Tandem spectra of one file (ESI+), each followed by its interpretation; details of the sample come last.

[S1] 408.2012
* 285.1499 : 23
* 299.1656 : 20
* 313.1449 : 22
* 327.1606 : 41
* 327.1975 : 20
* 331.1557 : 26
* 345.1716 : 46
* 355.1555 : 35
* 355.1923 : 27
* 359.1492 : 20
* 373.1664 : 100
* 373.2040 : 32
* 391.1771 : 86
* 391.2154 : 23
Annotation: Best ion formula, uncertain: C21H30NO7+. This ion alone may not settle the call. Elutes at 6.8 min.

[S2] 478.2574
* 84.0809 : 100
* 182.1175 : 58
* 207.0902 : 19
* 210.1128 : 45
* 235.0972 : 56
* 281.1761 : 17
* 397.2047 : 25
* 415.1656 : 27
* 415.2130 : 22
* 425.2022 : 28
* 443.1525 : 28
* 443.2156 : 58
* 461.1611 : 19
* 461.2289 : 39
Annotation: Small ions: 84.0809 C5H10N+. Often a marker: 84.0809 (lysine or pipecolate immonium); isomers are possible. Elutes at 6.8 min.

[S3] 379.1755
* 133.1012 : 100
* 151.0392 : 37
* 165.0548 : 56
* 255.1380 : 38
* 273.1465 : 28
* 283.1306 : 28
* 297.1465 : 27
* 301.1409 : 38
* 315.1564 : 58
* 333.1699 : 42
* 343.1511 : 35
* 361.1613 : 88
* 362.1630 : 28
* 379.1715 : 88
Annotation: Neutral losses: CH2O2 to 333.1699. Small ions: 133.1012 C10H13+. Elutes at 6.8 min.

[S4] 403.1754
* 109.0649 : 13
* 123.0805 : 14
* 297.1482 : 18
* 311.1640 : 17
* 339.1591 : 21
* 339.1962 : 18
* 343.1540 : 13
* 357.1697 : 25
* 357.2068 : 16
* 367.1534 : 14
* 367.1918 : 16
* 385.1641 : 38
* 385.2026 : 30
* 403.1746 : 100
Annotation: Composition C22H27O7+; not identified further. A better scan would help confirm this. Elutes at 6.9 min.
Peaks: 403.1746 = precursor | 385.1641 = C22H25O6+ loss of H2O | 367.1534 = C22H23O5+ loss of 2 H2O | 357.1697 = C21H25O5+ loss of CH2O2 | 343.1540 = C20H23O5+ loss of C2H4O2 | 339.1591 = C21H23O4+ loss of CH2O2 + H2O | 311.1640 = C20H23O3+ loss of C2H4O4 | 297.1482 = C19H21O3+ | 123.0805 = C8H11O+ | 109.0649 = C7H9O+

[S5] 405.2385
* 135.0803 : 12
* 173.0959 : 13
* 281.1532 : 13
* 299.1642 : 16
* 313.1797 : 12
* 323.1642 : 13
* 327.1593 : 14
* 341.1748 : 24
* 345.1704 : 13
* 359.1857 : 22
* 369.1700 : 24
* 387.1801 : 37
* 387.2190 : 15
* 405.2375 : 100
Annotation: Small ions: 135.0803 C9H11O+. Elutes at 7.0 min.

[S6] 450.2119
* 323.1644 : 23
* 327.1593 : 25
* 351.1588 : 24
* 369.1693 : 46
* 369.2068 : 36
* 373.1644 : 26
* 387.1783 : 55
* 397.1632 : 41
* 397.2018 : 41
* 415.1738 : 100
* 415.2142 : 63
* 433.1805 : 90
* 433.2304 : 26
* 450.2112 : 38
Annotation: Best ion formula, uncertain: C23H32NO8+. Elutes at 7.0 min.
Peaks: 450.2112 = precursor | 373.1644 = C21H25O6+ loss of C2H7NO2 | 369.1693 = C22H25O5+ loss of CH7NO3 | 351.1588 = C22H23O4+ loss of CH9NO4 | 327.1593 = C20H23O4+ | 323.1644 = C21H23O3+
Ranked candidates for C23H28O8 [M+NH4]+: CC1(C)OC(=O)C=CC2(C)C1CC(=O)C1(C)C2CCC2(C)C(C(=O)O)OC(=O)C3OC321, p=0.23 | other, p=0.77

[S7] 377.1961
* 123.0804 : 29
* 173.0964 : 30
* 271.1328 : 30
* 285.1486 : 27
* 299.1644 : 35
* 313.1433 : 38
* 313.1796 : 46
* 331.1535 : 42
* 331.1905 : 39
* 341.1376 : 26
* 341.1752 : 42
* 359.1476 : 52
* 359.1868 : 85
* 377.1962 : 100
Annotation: Ion C21H29O6+, likely [M+H]+ of C21H28O6; structure open. Elutes at 7.1 min.
Peaks: 377.1962 = precursor | 341.1752 = C21H25O4+ loss of 2 H2O | 331.1905 = C20H27O4+ loss of CH2O2 | 331.1535 = C19H23O5+ loss of C2H6O | 313.1796 = C20H25O3+ loss of CH2O2 + H2O | 313.1433 = C19H21O4+ loss of C2H8O2 | 299.1644 = C19H23O3+ loss of C2H6O3 | 285.1486 = C18H21O3+ loss of C3H8O3 | 271.1328 = C17H19O3+ | 173.0964 = C12H13O+ | 123.0804 = C8H11O+

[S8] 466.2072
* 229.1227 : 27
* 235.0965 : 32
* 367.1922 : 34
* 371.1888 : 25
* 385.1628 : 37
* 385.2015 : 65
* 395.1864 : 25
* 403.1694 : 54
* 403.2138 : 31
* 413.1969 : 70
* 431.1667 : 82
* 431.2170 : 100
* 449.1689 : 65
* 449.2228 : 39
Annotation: Composition C23H32NO9+; not identified further. A better scan would help confirm this. Elutes at 7.1 min.

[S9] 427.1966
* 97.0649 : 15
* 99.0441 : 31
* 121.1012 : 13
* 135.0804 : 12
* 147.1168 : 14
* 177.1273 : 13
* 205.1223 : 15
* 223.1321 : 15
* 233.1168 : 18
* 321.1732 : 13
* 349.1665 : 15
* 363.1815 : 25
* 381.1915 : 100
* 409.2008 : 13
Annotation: Best ion formula, uncertain: C21H31O9+. Elutes at 7.1 min.
Peaks: 381.1915 = C20H29O7+ loss of CH2O2 | 233.1168 = C14H17O3+ | 223.1321 = C13H19O3+ | 205.1223 = C13H17O2+ | 177.1273 = C12H17O+ | 147.1168 = C11H15+ | 135.0804 = C9H11O+ | 121.1012 = C9H13+ | 99.0441 = C5H7O2+ | 97.0649 = C6H9O+

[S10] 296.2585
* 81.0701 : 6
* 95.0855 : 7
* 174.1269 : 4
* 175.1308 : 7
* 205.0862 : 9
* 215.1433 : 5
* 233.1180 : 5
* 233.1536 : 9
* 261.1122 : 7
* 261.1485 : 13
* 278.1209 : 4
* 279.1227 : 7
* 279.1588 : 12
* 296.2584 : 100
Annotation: Best ion formula, uncertain: C18H34NO2+. Elutes at 7.2 min.

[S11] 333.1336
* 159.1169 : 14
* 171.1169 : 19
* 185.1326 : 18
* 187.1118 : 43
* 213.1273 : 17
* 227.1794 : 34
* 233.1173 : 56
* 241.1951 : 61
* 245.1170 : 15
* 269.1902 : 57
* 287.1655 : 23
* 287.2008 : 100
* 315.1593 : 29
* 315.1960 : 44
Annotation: Best ion formula, uncertain: C18H21O6+. Elutes at 7.3 min.

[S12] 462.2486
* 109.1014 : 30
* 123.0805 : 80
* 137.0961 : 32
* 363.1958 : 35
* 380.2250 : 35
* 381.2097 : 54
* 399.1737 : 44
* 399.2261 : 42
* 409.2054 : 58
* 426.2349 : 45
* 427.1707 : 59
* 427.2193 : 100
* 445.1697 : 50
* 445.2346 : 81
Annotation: Small ions: 137.0961 C9H13O+, 123.0805 C8H11O+, 109.1014 C8H13+. Elutes at 7.4 min.

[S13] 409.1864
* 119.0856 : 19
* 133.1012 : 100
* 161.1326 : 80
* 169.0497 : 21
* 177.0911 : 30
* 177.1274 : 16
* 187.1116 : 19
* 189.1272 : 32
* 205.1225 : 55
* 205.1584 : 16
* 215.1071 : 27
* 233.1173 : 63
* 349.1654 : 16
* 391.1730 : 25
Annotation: Ion C21H29O8+, likely [M+H]+ of C21H28O8; structure open. Elutes at 7.5 min.
Peaks: 349.1654 = C19H25O6+ loss of C2H4O2 | 233.1173 = C14H17O3+ | 215.1071 = C14H15O2+ | 205.1584 = C14H21O+ | 205.1225 = C13H17O2+ | 189.1272 = C13H17O+ | 187.1116 = C13H15O+ | 177.1274 = C12H17O+ | 177.0911 = C11H13O2+ | 169.0497 = C8H9O4+ | 161.1326 = C12H17+ | 133.1012 = C10H13+ | 119.0856 = C9H11+

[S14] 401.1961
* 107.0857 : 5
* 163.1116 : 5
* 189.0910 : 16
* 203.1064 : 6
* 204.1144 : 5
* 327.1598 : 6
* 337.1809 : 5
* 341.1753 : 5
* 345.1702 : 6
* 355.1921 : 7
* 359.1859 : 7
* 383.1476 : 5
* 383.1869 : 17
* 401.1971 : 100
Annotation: Composition C23H29O6+; not identified further. Elutes at 7.5 min.
Peaks: 401.1971 = precursor | 359.1859 = C21H27O5+ loss of C2H2O | 345.1702 = C20H25O5+ loss of C3H4O | 341.1753 = C21H25O4+ loss of C2H4O2 | 327.1598 = C20H23O4+ loss of C3H6O2 | 204.1144 = C13H16O2+• | 203.1064 = C13H15O2+ | 189.0910 = C12H13O2+ | 163.1116 = C11H15O+ | 107.0857 = C8H11+

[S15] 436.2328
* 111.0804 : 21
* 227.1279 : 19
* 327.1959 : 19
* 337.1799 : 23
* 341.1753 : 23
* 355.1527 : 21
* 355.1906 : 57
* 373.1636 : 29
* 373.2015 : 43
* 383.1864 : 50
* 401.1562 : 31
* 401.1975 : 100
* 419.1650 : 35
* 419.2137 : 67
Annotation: Ion C23H34NO7+, likely [M+NH4]+ of C23H30O7; structure open. Elutes at 7.5 min.
Peaks: 383.1864 = C23H27O5+ loss of 2 H2O + NH3 | 373.2015 = C22H29O5+ loss of CH5NO2 | 373.1636 = C21H25O6+ loss of C2H9NO | 355.1906 = C22H27O4+ loss of CH7NO3 | 341.1753 = C21H25O4+ loss of C2H9NO3 | 337.1799 = C22H25O3+ loss of CH9NO4 | 327.1959 = C21H27O3+ | 227.1279 = C12H19O4+ | 111.0804 = C7H11O+

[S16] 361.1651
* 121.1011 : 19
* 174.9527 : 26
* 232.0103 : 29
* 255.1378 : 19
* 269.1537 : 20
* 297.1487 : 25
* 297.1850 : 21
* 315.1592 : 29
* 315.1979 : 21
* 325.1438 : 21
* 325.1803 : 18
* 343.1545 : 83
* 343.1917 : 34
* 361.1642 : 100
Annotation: Ion C20H25O6+, likely [M+H]+ of C20H24O6; structure open. Elutes at 7.6 min.
Peaks: 361.1642 = precursor | 343.1545 = C20H23O5+ loss of H2O | 325.1438 = C20H21O4+ loss of 2 H2O | 315.1592 = C19H23O4+ loss of CH2O2 | 297.1487 = C19H21O3+ loss of CH2O2 + H2O | 269.1537 = C18H21O2+ loss of C2H4O4 | 255.1378 = C17H19O2+ | 121.1011 = C9H13+

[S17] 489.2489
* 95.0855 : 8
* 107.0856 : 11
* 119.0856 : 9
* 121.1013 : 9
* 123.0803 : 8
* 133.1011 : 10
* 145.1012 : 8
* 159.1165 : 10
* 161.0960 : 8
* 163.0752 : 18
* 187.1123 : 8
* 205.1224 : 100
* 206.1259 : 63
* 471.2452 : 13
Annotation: Best ion formula, uncertain: C27H37O8+. Elutes at 7.8 min.
Peaks: 205.1224 = C13H17O2+ | 187.1123 = C13H15O+ | 163.0752 = C10H11O2+ | 161.0960 = C11H13O+ | 159.1165 = C12H15+ | 145.1012 = C11H13+ | 133.1011 = C10H13+ | 123.0803 = C8H11O+ | 121.1013 = C9H13+ | 119.0856 = C9H11+ | 107.0856 = C8H11+ | 95.0855 = C7H11+

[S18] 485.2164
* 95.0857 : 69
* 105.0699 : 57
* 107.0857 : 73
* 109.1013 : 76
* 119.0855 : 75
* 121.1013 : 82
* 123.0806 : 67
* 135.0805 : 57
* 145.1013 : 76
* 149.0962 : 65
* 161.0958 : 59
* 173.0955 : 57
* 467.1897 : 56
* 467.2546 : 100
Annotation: Best ion formula, uncertain: C25H34NaO8+. This ion alone may not settle the call. Elutes at 7.9 min.
Peaks: 173.0955 = C12H13O+ | 161.0958 = C11H13O+ | 149.0962 = C10H13O+ | 145.1013 = C11H13+ | 135.0805 = C9H11O+ | 123.0806 = C8H11O+ | 121.1013 = C9H13+ | 119.0855 = C9H11+ | 109.1013 = C8H13+ | 107.0857 = C8H11+ | 105.0699 = C8H9+ | 95.0857 = C7H11+

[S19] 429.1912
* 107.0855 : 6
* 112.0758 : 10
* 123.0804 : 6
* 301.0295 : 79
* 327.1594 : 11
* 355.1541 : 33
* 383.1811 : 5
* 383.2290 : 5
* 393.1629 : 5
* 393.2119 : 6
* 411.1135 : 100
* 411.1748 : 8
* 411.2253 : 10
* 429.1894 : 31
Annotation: Small ions: 123.0804 C8H11O+, 112.0758 C6H10NO+, 107.0855 C8H11+. Elutes at 7.9 min.

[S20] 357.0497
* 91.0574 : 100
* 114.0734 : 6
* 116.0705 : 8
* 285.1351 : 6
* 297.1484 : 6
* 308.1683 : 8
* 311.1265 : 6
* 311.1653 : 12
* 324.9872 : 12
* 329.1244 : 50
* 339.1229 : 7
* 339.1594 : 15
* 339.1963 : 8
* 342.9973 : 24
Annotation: Small ions: 116.0705 C5H10NO2+. Elutes at 8.0 min.

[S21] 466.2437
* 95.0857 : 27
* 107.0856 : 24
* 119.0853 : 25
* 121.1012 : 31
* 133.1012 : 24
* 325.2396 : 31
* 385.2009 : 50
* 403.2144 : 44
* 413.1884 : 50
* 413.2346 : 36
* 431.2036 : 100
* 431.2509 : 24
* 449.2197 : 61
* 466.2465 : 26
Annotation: Composition C24H36NO8+; not identified further. Elutes at 8.1 min.
Peaks: 466.2465 = precursor | 385.2009 = C23H29O5+ loss of CH7NO3 | 325.2396 = C22H31NO+• | 133.1012 = C10H13+ | 121.1012 = C9H13+ | 119.0853 = C9H11+ | 107.0856 = C8H11+ | 95.0857 = C7H11+

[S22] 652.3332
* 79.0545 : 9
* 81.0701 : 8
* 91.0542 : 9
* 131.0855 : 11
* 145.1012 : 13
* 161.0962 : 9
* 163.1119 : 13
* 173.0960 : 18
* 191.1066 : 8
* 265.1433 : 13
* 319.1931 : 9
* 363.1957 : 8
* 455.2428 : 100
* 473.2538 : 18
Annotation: Ion C33H50NO12+, likely [M+NH4]+ of C33H46O12; structure open. Elutes at 8.2 min.
Peaks: 473.2538 = C27H37O7+ | 455.2428 = C27H35O6+ | 265.1433 = C15H21O4+ | 191.1066 = C12H15O2+ | 173.0960 = C12H13O+ | 163.1119 = C11H15O+ | 161.0962 = C11H13O+ | 145.1012 = C11H13+ | 131.0855 = C10H11+ | 91.0542 = C7H7+ | 81.0701 = C6H9+ | 79.0545 = C6H7+

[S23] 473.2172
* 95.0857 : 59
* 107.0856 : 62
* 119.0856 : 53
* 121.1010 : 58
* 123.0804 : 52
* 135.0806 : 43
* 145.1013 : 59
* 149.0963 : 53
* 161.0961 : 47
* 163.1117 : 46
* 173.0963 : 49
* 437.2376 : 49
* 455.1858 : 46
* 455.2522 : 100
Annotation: Composition C26H33O8+; not identified further. Elutes at 8.2 min.
Peaks: 173.0963 = C12H13O+ | 163.1117 = C11H15O+ | 161.0961 = C11H13O+ | 149.0963 = C10H13O+ | 145.1013 = C11H13+ | 135.0806 = C9H11O+ | 123.0804 = C8H11O+ | 121.1010 = C9H13+ | 119.0856 = C9H11+ | 107.0856 = C8H11+ | 95.0857 = C7H11+

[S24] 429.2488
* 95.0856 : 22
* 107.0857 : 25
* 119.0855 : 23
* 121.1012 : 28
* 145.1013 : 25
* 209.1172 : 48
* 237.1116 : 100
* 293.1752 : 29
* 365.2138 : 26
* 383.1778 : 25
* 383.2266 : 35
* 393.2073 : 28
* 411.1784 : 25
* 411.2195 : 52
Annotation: Best ion formula, uncertain: C22H37O8+. Elutes at 8.3 min.
Peaks: 293.1752 = C17H25O4+ | 237.1116 = C13H17O4+ | 209.1172 = C12H17O3+ | 145.1013 = C11H13+ | 121.1012 = C9H13+ | 119.0855 = C9H11+ | 107.0857 = C8H11+ | 95.0856 = C7H11+

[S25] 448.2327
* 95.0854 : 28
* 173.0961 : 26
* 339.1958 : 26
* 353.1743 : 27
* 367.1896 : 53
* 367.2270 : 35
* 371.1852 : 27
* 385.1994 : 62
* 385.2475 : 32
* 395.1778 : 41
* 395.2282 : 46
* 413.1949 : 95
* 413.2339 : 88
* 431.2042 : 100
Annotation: Ion C24H34NO7+, likely [M+NH4]+ of C24H30O7; structure open. Elutes at 8.3 min.
Peaks: 413.1949 = C24H29O6+ loss of H2O + NH3 | 371.1852 = C22H27O5+ loss of C2H7NO2 | 367.1896 = C23H27O4+ loss of CH7NO3 | 353.1743 = C22H25O4+ loss of C2H9NO3 | 339.1958 = C22H27O3+ | 173.0961 = C12H13O+ | 95.0854 = C7H11+

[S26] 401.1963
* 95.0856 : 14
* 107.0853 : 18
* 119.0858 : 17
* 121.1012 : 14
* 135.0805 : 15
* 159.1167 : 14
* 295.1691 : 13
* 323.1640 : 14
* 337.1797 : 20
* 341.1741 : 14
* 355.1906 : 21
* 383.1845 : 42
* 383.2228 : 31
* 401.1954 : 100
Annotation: Ion C23H29O6+, likely [M+H]+ of C23H28O6; structure open. Elutes at 8.3 min.
Peaks: 401.1954 = precursor | 383.1845 = C23H27O5+ loss of H2O | 355.1906 = C22H27O4+ loss of CH2O2 | 341.1741 = C21H25O4+ loss of C2H4O2 | 337.1797 = C22H25O3+ loss of CH2O2 + H2O | 323.1640 = C21H23O3+ loss of C2H6O3 | 295.1691 = C20H23O2+ | 159.1167 = C12H15+ | 135.0805 = C9H11O+ | 121.1012 = C9H13+ | 119.0858 = C9H11+ | 107.0853 = C8H11+ | 95.0856 = C7H11+

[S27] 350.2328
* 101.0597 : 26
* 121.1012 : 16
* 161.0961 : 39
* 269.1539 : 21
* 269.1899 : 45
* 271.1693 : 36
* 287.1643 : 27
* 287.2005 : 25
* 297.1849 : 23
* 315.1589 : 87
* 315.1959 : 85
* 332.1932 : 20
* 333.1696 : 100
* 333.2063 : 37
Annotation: Composition C20H32NO4+; not identified further. This ion alone may not settle the call. Elutes at 8.4 min.
Peaks: 333.2063 = C20H29O4+ loss of NH3 | 315.1959 = C20H27O3+ loss of H2O + NH3 | 297.1849 = C20H25O2+ loss of 2 H2O + NH3 | 287.2005 = C19H27O2+ loss of CH5NO2 | 287.1643 = C18H23O3+ loss of C2H9NO | 271.1693 = C18H23O2+ loss of C2H9NO2 | 269.1899 = C19H25O+ loss of CH7NO3 | 269.1539 = C18H21O2+ loss of C2H11NO2 | 161.0961 = C11H13O+ | 121.1012 = C9H13+ | 101.0597 = C5H9O2+

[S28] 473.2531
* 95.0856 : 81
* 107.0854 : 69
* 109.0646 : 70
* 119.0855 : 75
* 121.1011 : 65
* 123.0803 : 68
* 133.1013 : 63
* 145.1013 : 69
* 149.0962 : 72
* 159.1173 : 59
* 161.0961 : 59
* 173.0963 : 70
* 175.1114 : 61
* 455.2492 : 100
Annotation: Best ion formula, uncertain: C27H37O7+. A better scan would help confirm this. Elutes at 8.4 min.
Peaks: 175.1114 = C12H15O+ | 173.0963 = C12H13O+ | 161.0961 = C11H13O+ | 159.1173 = C12H15+ | 149.0962 = C10H13O+ | 145.1013 = C11H13+ | 133.1013 = C10H13+ | 123.0803 = C8H11O+ | 121.1011 = C9H13+ | 119.0855 = C9H11+ | 109.0646 = C7H9O+ | 107.0854 = C8H11+ | 95.0856 = C7H11+

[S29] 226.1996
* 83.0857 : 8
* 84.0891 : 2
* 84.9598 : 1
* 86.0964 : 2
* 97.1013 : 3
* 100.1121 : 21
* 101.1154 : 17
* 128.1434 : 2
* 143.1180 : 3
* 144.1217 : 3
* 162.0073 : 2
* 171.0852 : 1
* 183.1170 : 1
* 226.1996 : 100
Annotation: Best structure, with high confidence: Dicyclohexylurea, O=C(NC1CCCCC1)NC1CCCCC1 (C13H24N2O, [M+H]+). The selected precursor is its M+1 isotope peak. Elutes at 8.5 min.

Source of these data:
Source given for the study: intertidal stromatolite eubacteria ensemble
Acquired on: Q Exactive
Study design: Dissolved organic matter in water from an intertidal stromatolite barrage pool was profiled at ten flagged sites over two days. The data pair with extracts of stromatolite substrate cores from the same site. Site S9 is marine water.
Setting: stromatolite barrage pool
Site: S1
Material: pool water (dissolved organic matter)
Extract: methanol (100%)
Method: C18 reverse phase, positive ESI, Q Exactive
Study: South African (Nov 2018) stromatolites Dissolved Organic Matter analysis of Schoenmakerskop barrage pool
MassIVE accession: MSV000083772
